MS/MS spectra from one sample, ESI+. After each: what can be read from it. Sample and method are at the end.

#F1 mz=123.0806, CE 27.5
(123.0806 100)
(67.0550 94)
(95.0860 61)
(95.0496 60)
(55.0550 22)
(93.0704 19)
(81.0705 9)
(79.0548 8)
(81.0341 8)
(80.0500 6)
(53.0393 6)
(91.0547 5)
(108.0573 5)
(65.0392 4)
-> Mass differences fit CO to 95.0860, C2H4 to 95.0496, CH2O to 93.0704. C8H11O+; most likely C8H10O as [M+H]+. No structure assigned. Estimated probability 0.74.

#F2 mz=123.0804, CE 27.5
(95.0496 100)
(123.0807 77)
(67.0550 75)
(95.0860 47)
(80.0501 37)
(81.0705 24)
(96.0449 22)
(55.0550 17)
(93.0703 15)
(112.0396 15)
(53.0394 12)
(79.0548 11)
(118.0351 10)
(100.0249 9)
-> Mass differences fit CO to 95.0860, C2H4 to 95.0496, CH2O to 93.0703, C2H2O to 81.0705. C8H11O+; most likely C8H10O as [M+H]+. No structure assigned. Estimated probability 0.74.

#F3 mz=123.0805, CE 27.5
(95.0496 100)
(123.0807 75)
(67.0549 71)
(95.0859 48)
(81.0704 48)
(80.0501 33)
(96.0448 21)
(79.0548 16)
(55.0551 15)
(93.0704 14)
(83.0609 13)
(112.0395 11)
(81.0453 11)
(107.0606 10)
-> Mass differences fit CO to 95.0859, C2H4 to 95.0496, CH2O to 93.0704, C2H2O to 81.0704. C8H11O+; most likely C8H10O as [M+H]+. No structure assigned. Estimated probability 0.74.

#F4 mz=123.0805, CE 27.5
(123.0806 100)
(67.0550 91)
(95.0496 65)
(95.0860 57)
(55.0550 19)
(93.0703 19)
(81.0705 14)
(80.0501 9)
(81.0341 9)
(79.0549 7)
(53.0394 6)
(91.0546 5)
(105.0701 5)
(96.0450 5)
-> Mass differences fit CO to 95.0860, C2H4 to 95.0496, CH2O to 93.0703, C2H2O to 81.0705. C8H11O+; most likely C8H10O as [M+H]+. No structure assigned. Estimated probability 0.74.

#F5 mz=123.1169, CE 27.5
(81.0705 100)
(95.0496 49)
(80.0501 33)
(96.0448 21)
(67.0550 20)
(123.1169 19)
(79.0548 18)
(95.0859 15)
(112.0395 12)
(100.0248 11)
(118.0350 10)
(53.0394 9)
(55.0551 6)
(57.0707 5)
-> Mass differences fit C2H4 to 95.0859, C3H6 to 81.0705, C4H8 to 67.0550. Ion formula probably C9H15+. The call may need more than this one scan. Estimated probability 0.84.

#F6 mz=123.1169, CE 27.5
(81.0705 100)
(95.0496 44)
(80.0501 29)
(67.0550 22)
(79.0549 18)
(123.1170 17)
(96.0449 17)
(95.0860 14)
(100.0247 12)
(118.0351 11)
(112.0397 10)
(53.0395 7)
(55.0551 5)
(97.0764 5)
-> Mass differences fit C2H4 to 95.0860, C3H6 to 81.0705, C4H8 to 67.0550. Ion formula probably C9H15+. The call may need more than this one scan. Estimated probability 0.82.

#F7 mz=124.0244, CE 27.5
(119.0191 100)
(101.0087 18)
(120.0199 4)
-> Probably not a sample metabolite as such: magnesium adduct ion, MgC4H6NO2+. Estimated probability 0.91.

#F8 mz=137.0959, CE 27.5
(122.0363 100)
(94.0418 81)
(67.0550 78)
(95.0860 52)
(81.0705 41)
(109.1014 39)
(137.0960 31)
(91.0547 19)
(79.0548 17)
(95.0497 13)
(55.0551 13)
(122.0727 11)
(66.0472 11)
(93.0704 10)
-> Mass differences fit CO to 109.1014, C2H2O to 95.0860, C3H6 to 95.0497, C2H6O to 91.0547. C9H13O+; most likely C9H12O as [M+H]+. No structure assigned. Estimated probability 0.93.
Ranked candidates for C9H12O [M+H]+: Mesitol, Cc1cc(C)c(O)c(C)c1: 40% | 2,4,4-trimethylcyclohexa-2,5-dien-1-one, CC1=CC(C)(C)C=CC1=O: 20% | 2,3,6-Trimethylphenol, Cc1ccc(C)c(O)c1C: 6% | 3,4,5-trimethylphenol, Cc1cc(O)cc(C)c1C: 5% | 2,3,5-trimethylphenol, Cc1cc(C)c(C)c(O)c1: 4% | none of these: 25%

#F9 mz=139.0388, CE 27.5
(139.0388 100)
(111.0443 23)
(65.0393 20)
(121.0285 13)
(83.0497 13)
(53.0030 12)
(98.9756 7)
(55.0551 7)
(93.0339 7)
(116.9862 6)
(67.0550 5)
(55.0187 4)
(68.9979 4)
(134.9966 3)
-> Mass differences fit H2O to 121.0285, CO to 111.0443, CH2O2 to 93.0339, C2H2O3 to 65.0393. C7H7O3+; most likely C7H6O3 as [M+H]+. No structure assigned. Estimated probability 0.83.
Ranked candidates for C7H6O3 [M+H]+: 3,6-dihydroxycyclohepta-2,4,6-trien-1-one, O=c1cc(O)ccc(O)c1: 13% | 6-methyl-4-oxopyran-2-carbaldehyde, Cc1cc(=O)cc(C=O)o1: 10% | 2-ethenyl-3-hydroxypyran-4-one, C=Cc1occc(=O)c1O: 6% | 3-ethenyl-4-hydroxypyran-2-one, C=Cc1c(O)ccoc1=O: 4% | none of these: 67%

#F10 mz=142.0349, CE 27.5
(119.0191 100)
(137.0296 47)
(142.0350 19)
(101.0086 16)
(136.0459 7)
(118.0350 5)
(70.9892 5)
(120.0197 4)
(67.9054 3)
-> Probably not a sample metabolite as such: magnesium adduct ion, MgC4H8NO3+. Estimated probability 0.95.

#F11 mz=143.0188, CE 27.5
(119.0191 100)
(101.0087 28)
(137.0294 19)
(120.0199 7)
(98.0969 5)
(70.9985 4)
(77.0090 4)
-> Probably not a sample metabolite as such: magnesium adduct ion, MgC4H7O4+. Estimated probability 0.52.

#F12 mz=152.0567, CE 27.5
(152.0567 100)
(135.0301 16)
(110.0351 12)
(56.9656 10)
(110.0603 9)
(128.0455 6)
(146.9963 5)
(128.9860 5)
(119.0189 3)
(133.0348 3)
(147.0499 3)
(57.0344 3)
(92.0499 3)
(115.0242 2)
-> Mass differences fit NH3 to 135.0301. Ion formula C5H6N5O+; adduct and structure open.

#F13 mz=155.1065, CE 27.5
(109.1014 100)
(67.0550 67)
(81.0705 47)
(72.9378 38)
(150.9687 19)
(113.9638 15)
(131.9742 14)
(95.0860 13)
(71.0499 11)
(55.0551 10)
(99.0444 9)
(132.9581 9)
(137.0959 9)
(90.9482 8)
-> Mass differences fit CH2O2 to 109.1014, C2H4O2 to 95.0860. C9H15O2+; most likely C9H14O2 as [M+H]+. No structure assigned. Estimated probability 0.87.

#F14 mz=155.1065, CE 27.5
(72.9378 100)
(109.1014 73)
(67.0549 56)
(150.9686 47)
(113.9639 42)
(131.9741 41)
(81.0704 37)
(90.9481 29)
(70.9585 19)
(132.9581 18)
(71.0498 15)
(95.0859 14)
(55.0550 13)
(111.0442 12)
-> Mass differences fit CH2O2 to 109.1014, C2H4O2 to 95.0859. C9H15O2+; most likely C9H14O2 as [M+H]+. No structure assigned. Some main peaks are unassigned, so the spectrum may be mixed.

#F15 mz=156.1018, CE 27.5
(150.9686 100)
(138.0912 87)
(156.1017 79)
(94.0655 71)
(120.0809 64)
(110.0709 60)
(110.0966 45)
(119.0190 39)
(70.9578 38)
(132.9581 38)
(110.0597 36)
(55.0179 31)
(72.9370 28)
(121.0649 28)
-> Mass differences fit H2O to 138.0912, 2 H2O to 120.0809, CH2O2 to 110.0966, C2H6O to 110.0597. Ion formula C8H14NO2+; adduct and structure open. Estimated probability 1.00.
Ranked candidates for C8H13NO2 [M+H]+: Retronecine, OCC1=CCN2CCC(O)C12: 10% | 4-methyl-1-azabicyclo[2.2.1]heptane-3-carboxylic acid, CC12CCN(CC1C(=O)O)C2: 5% | none of these: 85%

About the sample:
Species named by the depositors: Kadsura longipedunculata
Instrument: Q Exactive
Title: Reference metabolome of Kadsura longipedunculata, several tissues, redundant spectra removed
